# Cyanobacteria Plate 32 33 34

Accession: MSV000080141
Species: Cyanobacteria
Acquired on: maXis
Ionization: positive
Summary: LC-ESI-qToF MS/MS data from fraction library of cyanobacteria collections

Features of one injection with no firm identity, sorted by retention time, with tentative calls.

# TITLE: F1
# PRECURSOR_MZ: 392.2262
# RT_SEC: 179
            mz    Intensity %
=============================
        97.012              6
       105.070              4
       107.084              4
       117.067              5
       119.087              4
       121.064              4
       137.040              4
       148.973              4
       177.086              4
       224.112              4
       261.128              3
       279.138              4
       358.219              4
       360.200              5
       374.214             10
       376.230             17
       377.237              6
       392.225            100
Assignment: Mass differences fit H2O to 374.214, CH4O to 360.200. By mass alone: 105.070 C8H9+.

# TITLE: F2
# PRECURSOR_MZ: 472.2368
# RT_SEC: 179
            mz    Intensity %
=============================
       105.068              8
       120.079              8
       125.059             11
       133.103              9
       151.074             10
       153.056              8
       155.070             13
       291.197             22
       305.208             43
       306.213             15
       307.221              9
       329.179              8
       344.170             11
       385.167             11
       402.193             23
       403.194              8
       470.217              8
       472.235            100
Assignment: No confident match or formula.

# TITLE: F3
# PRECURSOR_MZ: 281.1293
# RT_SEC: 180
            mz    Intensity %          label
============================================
       107.049             27       C7H7O+
       137.095              9      C9H13O+
       145.073             12
       147.091             34     C9H11N2+
       157.066              6      C11H9O+
       159.117              9
       165.072              5
       174.081              7
       175.087             18   C10H11N2O+
       179.105             11
       195.122              5
       205.138              6
       220.147              9
       279.153              9
       281.128            100 C17H17N2O2+ precursor
Assignment: Ion formula probably C17H17N2O2+.
Possible structures for C17H16N2O2 [M+H]+ (probability): 2-phenoxy-1-(2-phenyl-4,5-dihydroimidazol-1-yl)ethanone, O=C(COc1ccccc1)N1CCN=C1c1ccccc1 (0.09); Cc1ccc2c(c1C)NC(=O)CC(c1ccccc1O)=N2 (0.05); 7-[(2-hydroxyphenyl)methylamino]-4-methyl-1H-quinolin-2-one, Cc1cc(=O)[nH]c2cc(NCc3ccccc3O)ccc12 (0.03); other (0.83)

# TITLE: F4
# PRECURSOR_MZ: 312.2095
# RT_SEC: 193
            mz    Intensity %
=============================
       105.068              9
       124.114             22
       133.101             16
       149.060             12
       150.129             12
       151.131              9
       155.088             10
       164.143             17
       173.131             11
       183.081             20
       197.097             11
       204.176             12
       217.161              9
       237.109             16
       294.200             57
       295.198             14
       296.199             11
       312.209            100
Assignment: By mass alone: 164.143 C11H18N+, 133.101 C10H13+.

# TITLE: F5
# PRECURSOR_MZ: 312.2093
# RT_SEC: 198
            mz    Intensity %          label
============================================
       105.070             13        C8H9+
       110.096             14      C7H12N+
       119.084              7       C9H11+
       124.113             16      C8H14N+
       125.120             19
       131.086              5      C10H11+
       133.101             18      C10H13+
       139.111              7      C9H15O+
       150.128             37     C10H16N+
       158.155             17     C9H20NO+
       163.148              5      C12H19+
       164.143             20     C11H18N+
       165.149              6
       204.174             12     C14H22N+
       294.198            100 C18H29ClN+ (loss of H2O)
       295.199             23
       296.197             34
       312.209            100 C18H31ClNO+ precursor
Assignment: Ion formula probably C18H31ClNO+.

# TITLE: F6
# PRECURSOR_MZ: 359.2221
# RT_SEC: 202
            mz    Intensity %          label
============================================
       105.071              9        C8H9+
       109.101            100       C8H13+
       110.105             10
       127.111              9      C8H15O+
       128.063              6
       131.087              6
       133.102             12
       141.053              5
       143.085             11      C11H11+
       145.063              6
       146.073              5
       161.097             24     C11H13O+
       163.110              5
       174.069              7
       189.091             45    C12H13O2+
       190.095              7
       341.211             16 C22H29O3+ (loss of H2O)
       359.224             29 C22H31O4+ precursor
Assignment: Ion C22H31O4+, likely [M+H]+ of C22H30O4; structure open.
Possible structures for C22H30O4 [M+H]+ (probability): CC(C=CC=C(C)C(=O)CC12OC1(C)CC(O)CC2(C)C)=CC=CC=O (in silico) (0.11); other (0.89)

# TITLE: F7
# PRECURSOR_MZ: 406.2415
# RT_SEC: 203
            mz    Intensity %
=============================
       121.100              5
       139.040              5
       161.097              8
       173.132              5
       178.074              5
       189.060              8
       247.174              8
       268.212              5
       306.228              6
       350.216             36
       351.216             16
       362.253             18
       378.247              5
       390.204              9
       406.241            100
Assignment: Mass differences fit CO to 378.247. By mass alone: 173.132 C13H17+.

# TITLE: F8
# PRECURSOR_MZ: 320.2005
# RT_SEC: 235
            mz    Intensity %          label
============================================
       115.052              9
       116.059              7
       117.069            100        C9H9+
       118.073              7
       119.084              6
       120.081             18      C8H10N+
       121.100              6       C9H13+
       131.086             57      C10H11+
       135.120              4
       162.970              8
       173.131             66      C13H17+
       174.137             11
       175.152              4
       180.984              4
       320.198             20 C22H26NO+ precursor
Assignment: Ion C22H26NO+, likely [M+H]+ of C22H25NO; structure open.

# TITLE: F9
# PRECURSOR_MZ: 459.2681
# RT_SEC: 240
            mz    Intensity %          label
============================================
       100.111             13      C6H14N+
       133.100              3      C10H13+
       140.056              3
       143.084              4
       146.117             12    C7H16NO2+
       152.053             10     C8H10NS+
       157.100              4      C12H13+
       166.068              7     C9H12NS+
       176.051              3
       286.160              4
       314.158             14   C19H24NOS+
       315.161              4
       332.167             28  C19H26NO2S+
       333.172              6
       413.259              4
       441.253             10
       457.250              3
       459.267            100 C26H39N2O3S+ precursor
Assignment: Ion formula probably C26H39N2O3S+.

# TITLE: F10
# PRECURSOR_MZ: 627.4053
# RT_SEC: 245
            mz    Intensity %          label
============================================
       151.036              4    C6H8NaO3+
       234.157              1
       235.167             13  C13H24NaO2+
       259.164              2
       269.212              2
       275.162              4
       285.133              1
       291.192             10  C16H28NaO3+
       292.200              4
       293.173              5
       303.153              2
       325.199            100
       326.203             19
       327.205              4
       341.152              2
Assignment: Ion formula probably C32H60NaO10+.

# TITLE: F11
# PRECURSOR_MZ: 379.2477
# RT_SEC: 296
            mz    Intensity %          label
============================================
        95.048              1
        95.085              3
       105.070             15        C8H9+
       106.074              1
       109.064              4
       119.087              3
       123.081              9      C8H11O+
       133.065             29       C9H9O+
       133.101              2
       134.068              3
       135.116              2
       137.131              1
       151.076            100     C9H11O2+
       152.079             10
       161.133              9      C12H17+
       169.085              7     C9H13O3+
       179.144              7     C12H19O+
       197.154              1
Assignment: Ion C22H35O5+, likely [M+H]+ of C22H34O5; structure open.

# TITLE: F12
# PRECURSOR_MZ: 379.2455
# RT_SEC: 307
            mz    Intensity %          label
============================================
        95.085              7       C7H11+
       105.070             17        C8H9+
       106.075              8
       119.085              8       C9H11+
       123.079             10      C8H11O+
       133.064             42       C9H9O+
       151.076            100     C9H11O2+
       152.079             17
       161.131              5      C12H17+
       169.086              7     C9H13O3+
       377.272              4
Assignment: Ion C22H35O5+, likely [M+H]+ of C22H34O5; structure open.

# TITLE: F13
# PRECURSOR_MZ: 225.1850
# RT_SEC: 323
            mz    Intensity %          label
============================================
        95.086             30       C7H11+
       105.070             18        C8H9+
       109.101             20       C8H13+
       119.085             14       C9H11+
       123.116             16       C9H15+
       133.102             45
       137.097             11 C9H13O+ (loss of C5H12O)
       147.116             14 C11H15+ (loss of C3H10O2)
       151.110              9
       163.148             14 C12H19+ (loss of C2H6O2)
       165.125              8
       165.163             24 C12H21+ (loss of C2H4O2)
       166.165              7
       189.164            100 C14H21+ (loss of 2 H2O)
       190.167             21
       207.175             55 C14H23O+ (loss of H2O)
       208.181              7
       225.183             18 C14H25O2+ precursor
Assignment: Ion C14H25O2+, likely [M+H]+ of C14H24O2; structure open.

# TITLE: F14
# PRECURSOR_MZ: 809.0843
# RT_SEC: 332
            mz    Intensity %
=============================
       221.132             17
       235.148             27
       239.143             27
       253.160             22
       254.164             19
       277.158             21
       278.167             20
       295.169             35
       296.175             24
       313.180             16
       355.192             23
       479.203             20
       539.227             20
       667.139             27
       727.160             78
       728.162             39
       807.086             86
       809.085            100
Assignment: No confident match or formula.

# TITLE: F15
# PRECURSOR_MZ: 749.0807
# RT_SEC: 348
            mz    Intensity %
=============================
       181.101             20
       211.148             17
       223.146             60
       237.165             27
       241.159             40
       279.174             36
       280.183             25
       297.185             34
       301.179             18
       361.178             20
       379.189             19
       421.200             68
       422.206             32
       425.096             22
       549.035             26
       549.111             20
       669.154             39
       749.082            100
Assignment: No annotation.

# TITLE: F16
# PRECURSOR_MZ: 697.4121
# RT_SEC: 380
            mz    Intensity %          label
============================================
       196.135             10
       198.122              5 C7H17N3NaO2+
       218.116              5 C11H17NNaO2+
       387.225             10
       487.272              7
       502.271              5
       697.413            100 C36H58N4NaO8+ precursor
Assignment: Ion formula probably C36H58N4NaO8+. This scan alone may not settle the call.
Possible structures for C36H58N4O8 [M+Na]+ (probability): Veraguamide H, C#CCCCC1OC(=O)C(C(C)C)N(C)C(=O)C2CCCN2C(=O)C(C(C)C)OC(=O)C(C(C)C)N(C)C(=O)C(C(C)C)NC(=O)C1C (0.32); other (0.68)

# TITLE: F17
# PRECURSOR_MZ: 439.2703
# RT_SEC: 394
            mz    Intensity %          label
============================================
       109.064              5       C7H9O+
       109.102              3
       123.080             22      C8H11O+
       137.097              3
       139.076              7     C8H11O2+
       151.147              3
       161.096              3
       175.113              3
       179.107              3
       179.144              4     C12H19O+
       207.174              5     C14H23O+
       221.191            100     C15H25O+
       222.193             20
       277.216              3
       319.228              9    C20H31O3+
       421.257              3
       437.214              3
       439.270             20 C24H39O7+ precursor
Assignment: Ion formula probably C24H39O7+.

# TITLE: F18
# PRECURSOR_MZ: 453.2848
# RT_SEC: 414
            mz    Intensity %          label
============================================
       109.062              5
       111.047              5
       123.080              6      C8H11O+
       139.076              5     C8H11O2+
       151.112              4
       151.153              4
       159.116              4      C12H15+
       161.136              6
       179.106              4    C11H15O2+
       179.141              5
       207.177              5
       221.190            100     C15H25O+
       222.193             11
       235.209              4
       277.219              4
       319.226             16    C20H31O3+
       435.275              6 C25H39O6+ (loss of H2O)
       453.284             20 C25H41O7+ precursor
Assignment: Ion formula probably C25H41O7+.

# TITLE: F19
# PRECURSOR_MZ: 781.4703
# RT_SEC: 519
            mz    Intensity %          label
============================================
       129.054              1      C6H9O3+
       302.221              1
       309.174              1
       441.208              1  C20H34NaO9+
       455.233              1
       495.293              1
       510.268              1
       563.362              1
       655.333              1 C31H52NaO13+
       656.336              1 C31H53NaO13+•
       709.412              1
       760.479              1
       781.471            100 C40H70NaO13+ precursor
Assignment: Ion C40H70NaO13+, likely [M+Na]+ of C40H70O13; structure open. This ion alone may not settle the call.

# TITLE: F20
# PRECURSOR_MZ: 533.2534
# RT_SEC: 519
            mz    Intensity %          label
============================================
       253.094              5
       461.202              7
       471.171              5
       487.245              6
       488.257              7  C32H32N4O+•
       490.234              7 C31H30N4O2+•
       499.230              7
       500.218             22 C32H28N4O2+•
       501.226              7 C32H29N4O2+ (loss of CH4O)
       505.262              7 C32H33N4O2+ (loss of CO)
       506.265              7
       515.244             42 C33H31N4O2+ (loss of H2O)
       516.243             15
       533.253            100 C33H33N4O3+ precursor
Assignment: Ion formula probably C33H33N4O3+.

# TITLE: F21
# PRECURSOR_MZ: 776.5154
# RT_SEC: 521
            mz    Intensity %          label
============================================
       101.059             24      C5H9O2+
       111.044             64      C6H7O2+
       129.054             67      C6H9O3+
       183.101             34    C10H15O3+
       201.112             39    C10H17O4+
       215.128             27    C11H19O4+
       255.162             23   C17H21NO+•
       287.188             27  C18H25NO2+•
       327.249             26
       341.270             68    C20H37O4+
       342.266             24   C19H36NO4+
       415.234             41    C21H35O8+
       441.205             25
       615.337             38
       687.426             28
       759.492             61 C40H71O13+ (loss of NH3)
       760.488             39 C39H70NO13+ (loss of CH4)
       776.515            100 C40H74NO13+ precursor
Assignment: Ion formula probably C40H74NO13+.

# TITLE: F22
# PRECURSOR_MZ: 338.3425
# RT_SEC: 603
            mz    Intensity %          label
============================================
       107.086              4       C8H11+
       109.101              5       C8H13+
       111.082              4
       121.102              5       C9H13+
       135.116              8      C10H15+
       149.132              6      C11H17+
       163.150              6
       170.152             10
       184.168              5    C11H22NO+
       212.203              8
       226.218              4    C14H28NO+
       240.231              5 C15H30NO+ (loss of C7H14)
       254.246              4
       265.254              4
       303.305             14 C22H39+ (loss of H2O + NH3)
       321.316             25 C22H41O+ (loss of NH3)
       322.315              4
       338.343            100 C22H44NO+ precursor
Assignment: A weak lead: FA 22:1 amide, C22H43NO, [M+H]+.

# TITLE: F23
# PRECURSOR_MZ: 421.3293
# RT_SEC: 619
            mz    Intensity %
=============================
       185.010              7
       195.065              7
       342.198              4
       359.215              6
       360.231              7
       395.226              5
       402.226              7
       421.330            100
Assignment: Ion formula probably C24H46NaO4+. This scan alone may not settle the call.

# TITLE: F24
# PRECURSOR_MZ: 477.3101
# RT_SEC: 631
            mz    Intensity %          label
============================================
       196.996              7   C6H7NaO4P+
       202.930              6
       204.928              5
       220.939             12
       337.152             31 C16H27NaO4P+
       437.131              6
       475.373              8
       477.310            100 C26H47NaO4P+ precursor
Assignment: Ion C26H47NaO4P+, likely [M+Na]+ of C26H47O4P; structure open. This scan alone may not settle the call.
Possible structures for C26H47O4P [M+Na]+ (probability): didecyl phenyl phosphate, CCCCCCCCCCOP(=O)(OCCCCCCCCCC)Oc1ccccc1 (0.16); bis(8-methylnonyl) phenyl phosphate, CC(C)CCCCCCCOP(=O)(OCCCCCCCC(C)C)Oc1ccccc1 (0.13); (4-hydroxyphenyl) bis(8-methylnonyl) phosphite, CC(C)CCCCCCCOP(OCCCCCCCC(C)C)Oc1ccc(O)cc1 (0.03); other (0.68)

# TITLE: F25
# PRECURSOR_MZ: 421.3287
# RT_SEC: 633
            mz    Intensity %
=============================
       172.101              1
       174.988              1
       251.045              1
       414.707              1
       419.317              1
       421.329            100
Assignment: Ion formula probably C24H46NaO4+.
